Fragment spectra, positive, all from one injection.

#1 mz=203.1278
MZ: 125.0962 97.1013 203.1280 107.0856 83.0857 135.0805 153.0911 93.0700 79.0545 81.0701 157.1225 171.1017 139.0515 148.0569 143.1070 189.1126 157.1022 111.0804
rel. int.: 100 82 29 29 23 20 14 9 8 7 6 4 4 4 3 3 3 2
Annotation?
Tentatively COC(=O)CCCCCCCC(=O)O or a related isomer (C10H18O4, [M+H]+). Eluted at 425 s.
Fragment ions: 79.0545 = C6H7+ loss of C4H12O4; 81.0701 = C6H9+ loss of C4H10O4; 83.0857 = C6H11+ loss of C4H8O4; 93.0700 = C7H9+ loss of C3H10O4; 97.1013 = C7H13+ loss of C3H6O4; 107.0856 = C8H11+ loss of C2H8O4; 125.0962 = C8H13O+ loss of C2H6O3; 135.0805 = C9H11O+ loss of CH8O3; 153.0911 = C9H13O2+ loss of CH6O2; 157.1225 = C9H17O2+ loss of CH2O2; 171.1017 = C9H15O3+ loss of CH4O; 203.1280 = C10H19O4+ (precursor)
Possible structures for C10H18O4 [M+H]+ (probability): 38% COC(=O)CCCCCCCC(=O)O; 9% Sebacic acid, O=C(O)CCCCCCCCC(=O)O; 53% something else

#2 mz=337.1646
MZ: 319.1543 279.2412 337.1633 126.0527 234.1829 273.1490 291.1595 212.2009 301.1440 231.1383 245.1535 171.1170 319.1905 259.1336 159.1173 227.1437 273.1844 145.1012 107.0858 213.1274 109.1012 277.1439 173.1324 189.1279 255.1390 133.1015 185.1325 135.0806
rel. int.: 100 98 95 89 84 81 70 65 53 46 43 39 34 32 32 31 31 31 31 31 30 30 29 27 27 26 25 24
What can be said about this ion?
Best ion formula, uncertain: C18H25O6+. Eluted at 428 s.
Fragment ions: 107.0858 = C8H11+; 109.1012 = C8H13+; 133.1015 = C10H13+; 135.0806 = C9H11O+; 145.1012 = C11H13+ loss of C7H12O6; 159.1173 = C12H15+ loss of C6H10O6; 171.1170 = C13H15+ loss of C5H10O6; 173.1324 = C13H17+ loss of C5H8O6; 185.1325 = C14H17+ loss of C4H8O6; 189.1279 = C13H17O+ loss of C5H8O5; 213.1274 = C15H17O+ loss of C3H8O5; 227.1437 = C16H19O+ loss of C2H6O5; 231.1383 = C15H19O2+ loss of C3H6O4; 245.1535 = C16H21O2+ loss of C2H4O4; 255.1390 = C17H19O2+ loss of CH6O4; 259.1336 = C16H19O3+ loss of C2H6O3; 273.1490 = C17H21O3+ loss of CH2O2 + H2O; 277.1439 = C16H21O4+ loss of C2H4O2; 291.1595 = C17H23O4+ loss of CH2O2; 301.1440 = C18H21O4+ loss of 2 H2O; 319.1543 = C18H23O5+ loss of H2O; 337.1633 = C18H25O6+ (precursor)

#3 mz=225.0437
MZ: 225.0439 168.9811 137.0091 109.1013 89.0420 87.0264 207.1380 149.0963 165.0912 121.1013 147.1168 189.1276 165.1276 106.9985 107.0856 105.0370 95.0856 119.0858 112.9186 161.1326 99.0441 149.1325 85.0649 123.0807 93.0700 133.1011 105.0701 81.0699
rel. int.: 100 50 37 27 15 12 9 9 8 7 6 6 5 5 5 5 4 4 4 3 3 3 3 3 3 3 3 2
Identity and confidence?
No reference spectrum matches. No confident formula. Precursor loses C4H8 to 168.9811. Small ions: 105.0701 C8H9+, 99.0441 C5H7O2+, 93.0700 C7H9+, 85.0649 C5H9O+. Eluted at 431 s.

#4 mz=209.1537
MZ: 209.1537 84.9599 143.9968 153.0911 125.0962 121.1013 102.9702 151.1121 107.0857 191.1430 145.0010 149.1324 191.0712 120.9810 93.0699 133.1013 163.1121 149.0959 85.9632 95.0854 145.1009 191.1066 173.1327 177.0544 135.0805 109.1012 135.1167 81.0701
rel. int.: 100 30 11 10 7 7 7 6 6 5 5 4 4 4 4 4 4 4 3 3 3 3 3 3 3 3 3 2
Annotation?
Ion formula C13H21O2+; adduct and structure open. This scan alone may not settle the call. Eluted at 431 s.
Fragment ions: 81.0701 = C6H9+ loss of C7H12O2; 93.0699 = C7H9+ loss of C6H12O2; 95.0854 = C7H11+ loss of C6H10O2; 107.0857 = C8H11+ loss of C5H10O2; 109.1012 = C8H13+ loss of C5H8O2; 121.1013 = C9H13+ loss of C4H8O2; 125.0962 = C8H13O+ loss of C5H8O; 133.1013 = C10H13+ loss of C3H8O2; 135.0805 = C9H11O+ loss of C4H10O; 135.1167 = C10H15+ loss of C3H6O2; 145.1009 = C11H13+ loss of C2H8O2; 149.0959 = C10H13O+ loss of C3H8O; 149.1324 = C11H17+ loss of C2H4O2; 151.1121 = C10H15O+ loss of C3H6O; 153.0911 = C9H13O2+ loss of C4H8; 163.1121 = C11H15O+ loss of C2H6O; 173.1327 = C13H17+ loss of 2 H2O; 191.1430 = C13H19O+ loss of H2O; 209.1537 = C13H21O2+ (precursor)

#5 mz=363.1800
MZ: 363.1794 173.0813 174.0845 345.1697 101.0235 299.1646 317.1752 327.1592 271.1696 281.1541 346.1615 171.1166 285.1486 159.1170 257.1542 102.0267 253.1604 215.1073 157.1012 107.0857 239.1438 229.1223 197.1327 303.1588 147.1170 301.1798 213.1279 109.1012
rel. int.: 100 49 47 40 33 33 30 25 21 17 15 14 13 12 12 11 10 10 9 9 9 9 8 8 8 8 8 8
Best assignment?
Likely formula C20H26O6 ([M+H]+, ion C20H27O6+). Eluted at 432 s.
Fragment ions: 101.0235 = C4H5O3+; 107.0857 = C8H11+; 109.1012 = C8H13+; 147.1170 = C11H15+; 157.1012 = C12H13+; 159.1170 = C12H15+; 171.1166 = C13H15+ loss of C7H12O6; 173.0813 = C8H13O4+ loss of C12H14O2; 197.1327 = C15H17+ loss of C5H10O6; 213.1279 = C15H17O+ loss of C5H10O5; 215.1073 = C14H15O2+ loss of C6H12O4; 229.1223 = C15H17O2+ loss of C5H10O4; 239.1438 = C17H19O+ loss of C3H8O5; 257.1542 = C17H21O2+ loss of C3H6O4; 271.1696 = C18H23O2+ loss of C2H4O4; 281.1541 = C19H21O2+ loss of CH6O4; 285.1486 = C18H21O3+ loss of C2H6O3; 299.1646 = C19H23O3+ loss of CH2O2 + H2O; 301.1798 = C19H25O3+ loss of CH2O3; 303.1588 = C18H23O4+ loss of C2H4O2; 317.1752 = C19H25O4+ loss of CH2O2; 327.1592 = C20H23O4+ loss of 2 H2O; 345.1697 = C20H25O5+ loss of H2O; 363.1794 = C20H27O6+ (precursor)

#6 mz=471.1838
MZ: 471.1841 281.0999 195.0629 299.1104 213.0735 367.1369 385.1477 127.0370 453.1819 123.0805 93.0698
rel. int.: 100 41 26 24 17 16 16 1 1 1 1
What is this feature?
Tentatively CC(O)CC(=O)OC(C)CC(=O)OC(C)CC(=O)OC(C)CC(=O)OC(C)CC(=O)O (C20H32O11, [M+Na]+). Eluted at 433 s.
Fragment ions: 195.0629 = C8H12NaO4+; 213.0735 = C8H14NaO5+; 281.0999 = C12H18NaO6+ loss of C8H14O5; 299.1104 = C12H20NaO7+ loss of C8H12O4; 367.1369 = C16H24NaO8+ loss of C4H8O3; 385.1477 = C16H26NaO9+ loss of C4H6O2; 471.1841 = C20H32NaO11+ (precursor)
Possible structures for C20H32O11 [M+Na]+ (probability): 66% CC(O)CC(=O)OC(C)CC(=O)OC(C)CC(=O)OC(C)CC(=O)OC(C)CC(=O)O; 34% something else

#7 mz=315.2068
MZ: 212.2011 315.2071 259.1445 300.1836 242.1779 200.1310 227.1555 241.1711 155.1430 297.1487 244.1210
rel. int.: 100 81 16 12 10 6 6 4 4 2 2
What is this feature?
Ion formula C19H27N2O2+; adduct and structure open. This scan alone may not settle the call. Eluted at 434 s.

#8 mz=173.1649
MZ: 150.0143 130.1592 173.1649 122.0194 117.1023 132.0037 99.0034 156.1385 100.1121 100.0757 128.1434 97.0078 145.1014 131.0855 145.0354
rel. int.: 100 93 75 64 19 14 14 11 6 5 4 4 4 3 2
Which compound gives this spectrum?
Likely formula C9H20N2O ([M+H]+, ion C9H21N2O+). Eluted at 435 s.

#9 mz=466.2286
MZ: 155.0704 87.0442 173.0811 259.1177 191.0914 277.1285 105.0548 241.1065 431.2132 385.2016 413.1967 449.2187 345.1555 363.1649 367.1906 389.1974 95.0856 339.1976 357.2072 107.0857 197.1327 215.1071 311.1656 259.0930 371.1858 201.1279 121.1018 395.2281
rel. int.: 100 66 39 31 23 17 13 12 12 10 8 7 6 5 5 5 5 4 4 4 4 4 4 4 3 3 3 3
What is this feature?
Likely CC(O)CC(=O)OC(C)CC(=O)OC(C)CC(=O)OC(C)CC(=O)OC(C)CC(=O)O (C20H32O11, [M+NH4]+). Eluted at 436 s.
Fragment ions: 87.0442 = C4H7O2+; 95.0856 = C7H11+; 105.0548 = C4H9O3+; 155.0704 = C8H11O3+; 173.0811 = C8H13O4+; 191.0914 = C8H15O5+; 241.1065 = C12H17O5+; 259.1177 = C12H19O6+; 277.1285 = C12H21O7+ loss of C8H15NO4; 345.1555 = C16H25O8+ loss of C4H11NO3; 363.1649 = C16H27O9+ loss of C4H9NO2
Possible structures for C20H32O11 [M+NH4]+ (probability): 71% CC(O)CC(=O)OC(C)CC(=O)OC(C)CC(=O)OC(C)CC(=O)OC(C)CC(=O)O; 29% something else

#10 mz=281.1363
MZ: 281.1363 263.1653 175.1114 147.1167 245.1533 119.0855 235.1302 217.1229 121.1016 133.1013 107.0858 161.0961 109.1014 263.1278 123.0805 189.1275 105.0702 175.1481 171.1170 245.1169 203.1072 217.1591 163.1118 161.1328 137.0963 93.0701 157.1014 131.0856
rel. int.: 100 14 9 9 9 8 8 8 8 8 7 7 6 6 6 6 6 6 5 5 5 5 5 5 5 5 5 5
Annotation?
Ion formula C13H22NaO5+; adduct and structure open. This ion alone may not settle the call. Eluted at 438 s.
Fragment ions: 93.0701 = C7H9+ loss of C6H13NaO5; 105.0702 = C8H9+ loss of C5H13NaO5; 107.0858 = C8H11+ loss of C5H11NaO5; 109.1014 = C8H13+ loss of C5H9NaO5; 119.0855 = C9H11+ loss of C4H11NaO5; 121.1016 = C9H13+ loss of C4H9NaO5; 123.0805 = C8H11O+ loss of C5H11NaO4; 131.0856 = C10H11+ loss of C3H11NaO5; 133.1013 = C10H13+ loss of C3H9NaO5; 137.0963 = C9H13O+ loss of C4H9NaO4; 147.1167 = C11H15+ loss of C2H7NaO5; 157.1014 = C12H13+ loss of CH9NaO5; 161.0961 = C11H13O+ loss of C2H9NaO4; 161.1328 = C12H17+ loss of CH5NaO5; 163.1118 = C11H15O+ loss of C2H7NaO4; 175.1114 = C12H15O+ loss of CH7NaO4; 189.1275 = C13H17O+ loss of H5NaO4; 203.1072 = C13H15O2+ loss of H7NaO3; 235.1302 = C12H20NaO3+ loss of CH2O2; 281.1363 = C13H22NaO5+ (precursor)

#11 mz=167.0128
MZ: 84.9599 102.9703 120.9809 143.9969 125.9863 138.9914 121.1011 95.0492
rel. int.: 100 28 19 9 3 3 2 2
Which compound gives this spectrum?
Likely inorganic or metal-containing ion. Eluted at 443 s.

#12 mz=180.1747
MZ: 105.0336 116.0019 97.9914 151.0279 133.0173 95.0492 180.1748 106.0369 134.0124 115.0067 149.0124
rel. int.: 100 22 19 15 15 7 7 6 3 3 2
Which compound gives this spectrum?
Ion formula C12H22N+; adduct and structure open. This scan alone may not settle the call. Much of the strong signal is not assigned to this ion. Eluted at 443 s.

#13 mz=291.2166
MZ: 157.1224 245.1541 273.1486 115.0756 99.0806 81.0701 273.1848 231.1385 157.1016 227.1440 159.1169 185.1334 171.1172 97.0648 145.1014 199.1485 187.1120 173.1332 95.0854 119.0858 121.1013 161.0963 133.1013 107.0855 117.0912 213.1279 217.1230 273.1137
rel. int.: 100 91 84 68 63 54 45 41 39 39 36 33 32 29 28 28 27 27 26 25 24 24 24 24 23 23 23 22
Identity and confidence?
Likely formula C15H30O5 ([M+H]+, ion C15H31O5+). This scan alone may not settle the call. Eluted at 445 s.
Fragment ions: 81.0701 = C6H9+; 95.0854 = C7H11+ loss of C8H20O5; 97.0648 = C6H9O+ loss of C9H22O4; 99.0806 = C6H11O+ loss of C9H20O4; 107.0855 = C8H11+ loss of C7H20O5; 115.0756 = C6H11O2+ loss of C9H20O3; 117.0912 = C6H13O2+ loss of C9H18O3; 119.0858 = C9H11+ loss of C6H20O5; 121.1013 = C9H13+ loss of C6H18O5; 133.1013 = C10H13+ loss of C5H18O5; 145.1014 = C11H13+ loss of C4H18O5; 157.1016 = C12H13+ loss of C3H18O5; 157.1224 = C9H17O2+ loss of C6H14O3; 159.1169 = C12H15+ loss of C3H16O5; 173.1332 = C13H17+ loss of C2H14O5

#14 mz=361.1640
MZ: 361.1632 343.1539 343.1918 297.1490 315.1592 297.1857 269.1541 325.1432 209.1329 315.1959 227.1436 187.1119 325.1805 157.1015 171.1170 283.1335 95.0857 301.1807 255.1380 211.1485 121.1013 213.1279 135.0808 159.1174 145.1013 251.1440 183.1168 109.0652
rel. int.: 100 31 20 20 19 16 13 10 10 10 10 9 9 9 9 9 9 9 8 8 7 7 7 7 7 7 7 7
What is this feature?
Likely formula C20H24O6 ([M+H]+, ion C20H25O6+). Eluted at 446 s.
Fragment ions: 95.0857 = C7H11+; 109.0652 = C7H9O+; 121.1013 = C9H13+; 135.0808 = C9H11O+; 145.1013 = C11H13+; 157.1015 = C12H13+; 159.1174 = C12H15+; 171.1170 = C13H15+ loss of C7H10O6; 183.1168 = C14H15+ loss of C6H10O6; 187.1119 = C13H15O+ loss of C7H10O5; 209.1329 = C16H17+ loss of C4H8O6; 211.1485 = C16H19+ loss of C4H6O6; 213.1279 = C15H17O+ loss of C5H8O5; 227.1436 = C16H19O+ loss of C4H6O5; 251.1440 = C18H19O+ loss of C2H6O5; 255.1380 = C17H19O2+ loss of C3H6O4; 269.1541 = C18H21O2+ loss of C2H4O4; 283.1335 = C18H19O3+ loss of C2H6O3; 297.1490 = C19H21O3+ loss of CH2O2 + H2O; 315.1592 = C19H23O4+ loss of CH2O2; 325.1432 = C20H21O4+ loss of 2 H2O; 343.1539 = C20H23O5+ loss of H2O; 361.1632 = C20H25O6+ (precursor)

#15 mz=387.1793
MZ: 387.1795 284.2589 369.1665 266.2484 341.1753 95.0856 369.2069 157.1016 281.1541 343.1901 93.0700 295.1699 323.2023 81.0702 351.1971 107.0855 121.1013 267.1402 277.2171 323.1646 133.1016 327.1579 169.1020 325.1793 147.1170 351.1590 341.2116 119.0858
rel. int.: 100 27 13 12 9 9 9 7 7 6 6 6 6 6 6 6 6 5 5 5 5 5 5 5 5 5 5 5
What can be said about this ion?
Best ion formula, uncertain: C22H27O6+. This scan alone may not settle the call. Eluted at 446 s.
Fragment ions: 81.0702 = C6H9+; 93.0700 = C7H9+; 95.0856 = C7H11+; 107.0855 = C8H11+; 119.0858 = C9H11+; 121.1013 = C9H13+; 133.1016 = C10H13+; 147.1170 = C11H15+; 157.1016 = C12H13+; 169.1020 = C13H13+; 281.1541 = C19H21O2+ loss of C3H6O4; 295.1699 = C20H23O2+ loss of C2H4O4; 323.1646 = C21H23O3+ loss of CH2O2 + H2O; 325.1793 = C21H25O3+ loss of CH2O3; 341.1753 = C21H25O4+ loss of CH2O2; 343.1901 = C21H27O4+ loss of CO2; 351.1590 = C22H23O4+ loss of 2 H2O; 387.1795 = C22H27O6+ (precursor)

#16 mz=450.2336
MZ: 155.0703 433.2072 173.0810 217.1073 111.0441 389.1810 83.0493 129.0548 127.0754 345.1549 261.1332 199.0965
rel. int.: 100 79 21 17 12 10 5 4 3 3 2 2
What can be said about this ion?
Tentatively 1,4,7,14,17,20-hexaoxacyclohexacosane-8,13,21,26-tetrone, O=C1CCCCC(=O)OCCOCCOC(=O)CCCCC(=O)OCCOCCO1 (C20H32O10, [M+NH4]+). Likely class: Carboxylic acids and derivatives. Eluted at 451 s.
Fragment ions: 83.0493 = C5H7O+; 111.0441 = C6H7O2+; 155.0703 = C8H11O3+; 173.0810 = C8H13O4+; 217.1073 = C10H17O5+; 389.1810 = C18H29O9+ loss of C2H7NO; 433.2072 = C20H33O10+ loss of NH3
Possible structures for C20H32O10 [M+NH4]+ (probability): 60% 1,4,7,14,17,20-hexaoxacyclohexacosane-8,13,21,26-tetrone, O=C1CCCCC(=O)OCCOCCOC(=O)CCCCC(=O)OCCOCCO1; 40% something else

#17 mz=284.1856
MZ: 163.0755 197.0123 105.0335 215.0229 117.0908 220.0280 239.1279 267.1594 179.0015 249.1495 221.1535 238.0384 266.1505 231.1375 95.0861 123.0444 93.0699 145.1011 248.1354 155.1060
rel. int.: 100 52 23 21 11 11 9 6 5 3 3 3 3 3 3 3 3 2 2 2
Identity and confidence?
Likely formula C15H22O4 ([M+NH4]+, ion C15H26NO4+). Much of the strong signal is not assigned to this ion. Eluted at 453 s.

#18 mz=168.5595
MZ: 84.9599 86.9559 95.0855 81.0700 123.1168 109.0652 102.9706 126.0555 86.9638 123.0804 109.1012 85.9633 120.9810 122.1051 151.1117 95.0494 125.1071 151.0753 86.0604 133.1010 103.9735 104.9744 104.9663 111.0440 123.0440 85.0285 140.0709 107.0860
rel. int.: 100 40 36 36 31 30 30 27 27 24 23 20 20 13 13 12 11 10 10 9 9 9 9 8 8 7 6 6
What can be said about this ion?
Likely inorganic or metal-containing ion. This scan alone may not settle the call. Eluted at 453 s.

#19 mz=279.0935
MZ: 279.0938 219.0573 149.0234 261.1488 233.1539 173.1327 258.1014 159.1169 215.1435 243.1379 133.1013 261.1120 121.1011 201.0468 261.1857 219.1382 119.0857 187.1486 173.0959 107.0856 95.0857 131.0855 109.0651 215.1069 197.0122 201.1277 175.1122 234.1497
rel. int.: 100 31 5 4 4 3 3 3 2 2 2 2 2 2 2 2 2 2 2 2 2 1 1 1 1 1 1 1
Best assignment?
Ion formula C18H16OP+; adduct and structure open. Eluted at 454 s.

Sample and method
Source given for the study: environmental samples
MS platform: Q Exactive
Study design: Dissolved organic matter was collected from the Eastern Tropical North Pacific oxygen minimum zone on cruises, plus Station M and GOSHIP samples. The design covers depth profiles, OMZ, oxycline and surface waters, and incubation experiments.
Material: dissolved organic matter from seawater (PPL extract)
Extract: solid phase extraction (PPL), methanol
Method: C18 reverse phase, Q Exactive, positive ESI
Data set: Lab ETNP 2017 and 2018
